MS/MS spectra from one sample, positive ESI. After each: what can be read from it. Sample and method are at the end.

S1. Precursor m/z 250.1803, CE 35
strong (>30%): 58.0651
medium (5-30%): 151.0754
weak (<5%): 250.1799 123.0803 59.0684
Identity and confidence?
Likely N,O-Desmethyltramadol, CN(C)CC1CCCCC1(O)c1cccc(O)c1 (C15H23NO2, [M+H]+). Estimated probability 0.80. Retention time: 5.1 min.
Structure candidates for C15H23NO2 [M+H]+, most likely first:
  N,O-Desmethyltramadol, CN(C)CC1CCCCC1(O)c1cccc(O)c1: 80%
  not listed: 20%
Assigned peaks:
  58.0651 C3H8N+ dimethyliminium
  151.0754 C9H11O2+
  250.1799 precursor

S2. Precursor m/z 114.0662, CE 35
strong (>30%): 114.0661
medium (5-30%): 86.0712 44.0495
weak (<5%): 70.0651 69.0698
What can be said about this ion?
C4H8N3O+; most likely C4H7N3O as [M+H]+. No structure assigned. Estimated probability 0.89. Retention time: 5.1 min.
Structure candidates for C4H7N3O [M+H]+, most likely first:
  Creatinine, Cn1cc(O)nc1N: 16%
  not listed: 84%
Assigned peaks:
  44.0495 C2H6N+
  86.0712 C3H8N3+
  114.0661 precursor

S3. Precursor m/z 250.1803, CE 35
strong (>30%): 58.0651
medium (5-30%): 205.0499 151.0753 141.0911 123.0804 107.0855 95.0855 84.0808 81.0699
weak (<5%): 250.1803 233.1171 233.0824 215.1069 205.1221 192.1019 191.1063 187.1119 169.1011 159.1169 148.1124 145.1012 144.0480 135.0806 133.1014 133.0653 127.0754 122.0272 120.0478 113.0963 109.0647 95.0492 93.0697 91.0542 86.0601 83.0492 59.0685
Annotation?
C15H24NO2+; most likely C15H23NO2 as [M+H]+. No structure assigned. Estimated probability 0.77. Retention time: 5.2 min.
Assigned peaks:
  58.0651 C3H8N+
  81.0699 C6H9+
  84.0808 C5H10N+
  95.0855 C7H11+
  107.0855 C8H11+
  123.0804 C8H11O+
  141.0911 C8H13O2+
  151.0753 C9H11O2+
  187.1119 C13H15O+
  250.1803 precursor

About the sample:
Instrument: Thermo Orbitrap Exploris 480
Study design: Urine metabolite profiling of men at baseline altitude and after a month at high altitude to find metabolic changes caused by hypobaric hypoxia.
Run type: pooled QC
This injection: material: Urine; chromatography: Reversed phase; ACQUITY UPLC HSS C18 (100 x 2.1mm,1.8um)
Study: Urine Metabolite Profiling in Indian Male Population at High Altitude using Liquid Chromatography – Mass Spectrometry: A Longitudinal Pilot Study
